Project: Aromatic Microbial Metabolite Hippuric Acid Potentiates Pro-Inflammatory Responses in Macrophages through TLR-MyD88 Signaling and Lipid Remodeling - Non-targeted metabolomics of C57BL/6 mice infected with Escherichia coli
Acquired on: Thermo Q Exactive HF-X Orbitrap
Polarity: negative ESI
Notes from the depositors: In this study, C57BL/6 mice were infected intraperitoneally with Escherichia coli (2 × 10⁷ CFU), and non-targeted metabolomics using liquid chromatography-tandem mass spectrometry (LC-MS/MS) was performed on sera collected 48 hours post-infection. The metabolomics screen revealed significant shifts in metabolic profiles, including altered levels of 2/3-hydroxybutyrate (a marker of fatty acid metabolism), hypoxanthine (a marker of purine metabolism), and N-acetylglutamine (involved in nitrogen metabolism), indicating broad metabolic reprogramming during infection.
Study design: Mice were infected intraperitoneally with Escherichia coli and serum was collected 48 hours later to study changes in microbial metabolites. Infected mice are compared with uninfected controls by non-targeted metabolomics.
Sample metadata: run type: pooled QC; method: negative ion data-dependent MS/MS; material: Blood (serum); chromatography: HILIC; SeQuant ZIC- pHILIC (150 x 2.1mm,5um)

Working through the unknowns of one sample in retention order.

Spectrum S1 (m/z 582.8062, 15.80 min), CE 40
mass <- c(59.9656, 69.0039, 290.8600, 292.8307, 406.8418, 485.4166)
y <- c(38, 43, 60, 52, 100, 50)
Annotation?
Reads as inorganic or metal-containing ion. Confidence 0.65.

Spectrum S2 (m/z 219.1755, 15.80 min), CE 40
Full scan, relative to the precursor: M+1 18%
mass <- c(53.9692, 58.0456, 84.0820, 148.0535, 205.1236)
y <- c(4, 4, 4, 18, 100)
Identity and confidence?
Ion formula probably C15H23O-. This scan alone may not settle the call. Some main peaks are unassigned, so the spectrum may be mixed.

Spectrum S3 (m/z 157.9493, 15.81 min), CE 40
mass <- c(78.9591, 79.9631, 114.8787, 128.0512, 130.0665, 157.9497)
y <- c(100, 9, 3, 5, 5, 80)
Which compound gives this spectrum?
Reads as inorganic or metal-containing ion. Confidence 0.80. The spectrum may be mixed.

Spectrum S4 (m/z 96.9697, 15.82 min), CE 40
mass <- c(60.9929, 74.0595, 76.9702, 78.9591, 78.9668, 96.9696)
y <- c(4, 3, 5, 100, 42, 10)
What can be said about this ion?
Reads as inorganic or metal-containing ion. This scan alone may not settle the call. Confidence 0.78.

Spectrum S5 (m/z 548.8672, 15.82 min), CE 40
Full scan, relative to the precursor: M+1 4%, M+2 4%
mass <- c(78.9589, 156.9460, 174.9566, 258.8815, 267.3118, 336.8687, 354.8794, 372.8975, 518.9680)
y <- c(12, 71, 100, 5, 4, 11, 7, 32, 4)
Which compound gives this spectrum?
Reads as inorganic or metal-containing ion. Confidence 0.80.

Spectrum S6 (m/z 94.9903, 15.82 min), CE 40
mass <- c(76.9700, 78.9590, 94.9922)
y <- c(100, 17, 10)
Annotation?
Ion formula probably CH4O3P-. Some main peaks are unassigned, so the spectrum may be mixed. The spectrum may be mixed.

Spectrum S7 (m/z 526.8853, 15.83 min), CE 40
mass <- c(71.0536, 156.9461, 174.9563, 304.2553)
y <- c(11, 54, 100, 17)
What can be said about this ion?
Reads as inorganic or metal-containing ion. Confidence 0.65.

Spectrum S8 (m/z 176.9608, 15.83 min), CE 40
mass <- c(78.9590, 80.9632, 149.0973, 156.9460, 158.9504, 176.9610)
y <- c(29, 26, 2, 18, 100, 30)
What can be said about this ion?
Reads as inorganic or metal-containing ion. Confidence 0.80.

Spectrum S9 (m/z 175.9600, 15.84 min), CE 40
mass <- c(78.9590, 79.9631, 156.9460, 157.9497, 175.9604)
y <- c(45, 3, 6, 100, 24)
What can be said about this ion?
Ion formula probably CH5O6P2-. What was isolated is the M+1 isotope of that ion.

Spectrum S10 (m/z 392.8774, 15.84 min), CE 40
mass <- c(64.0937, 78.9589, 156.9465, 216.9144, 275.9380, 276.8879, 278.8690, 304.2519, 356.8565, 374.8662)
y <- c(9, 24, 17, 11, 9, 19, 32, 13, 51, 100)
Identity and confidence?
Reads as inorganic or metal-containing ion. Confidence 0.80.

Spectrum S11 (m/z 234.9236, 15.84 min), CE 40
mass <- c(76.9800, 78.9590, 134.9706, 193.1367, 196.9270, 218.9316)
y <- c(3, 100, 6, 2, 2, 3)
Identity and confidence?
Reads as inorganic or metal-containing ion. Confidence 0.80. The spectrum may be mixed.

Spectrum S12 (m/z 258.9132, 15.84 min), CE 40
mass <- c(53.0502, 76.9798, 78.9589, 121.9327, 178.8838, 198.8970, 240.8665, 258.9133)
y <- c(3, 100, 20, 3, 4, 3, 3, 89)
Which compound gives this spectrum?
Reads as inorganic or metal-containing ion. Confidence 0.80.

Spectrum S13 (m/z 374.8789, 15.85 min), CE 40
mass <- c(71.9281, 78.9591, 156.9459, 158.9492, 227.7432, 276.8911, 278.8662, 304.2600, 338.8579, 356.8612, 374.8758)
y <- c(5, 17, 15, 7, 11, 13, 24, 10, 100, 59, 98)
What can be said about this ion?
Reads as inorganic or metal-containing ion. Confidence 0.80.

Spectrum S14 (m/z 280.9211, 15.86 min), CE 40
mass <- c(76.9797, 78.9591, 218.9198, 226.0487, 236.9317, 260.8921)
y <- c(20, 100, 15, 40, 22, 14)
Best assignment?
Reads as inorganic or metal-containing ion. Confidence 0.80.

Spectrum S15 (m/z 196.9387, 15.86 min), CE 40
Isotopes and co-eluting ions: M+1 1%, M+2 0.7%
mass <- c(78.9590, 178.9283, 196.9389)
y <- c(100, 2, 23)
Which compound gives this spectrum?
[M+Na-2H]- of CH6O6P2, probably Medronic acid, O=P(O)(O)CP(=O)(O)O. Class: Organic phosphonic acids and derivatives. Another ion of the same compound would help confirm this. Confidence 0.76.
Peaks:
78.9590 O3P- metaphosphate
196.9389 precursor
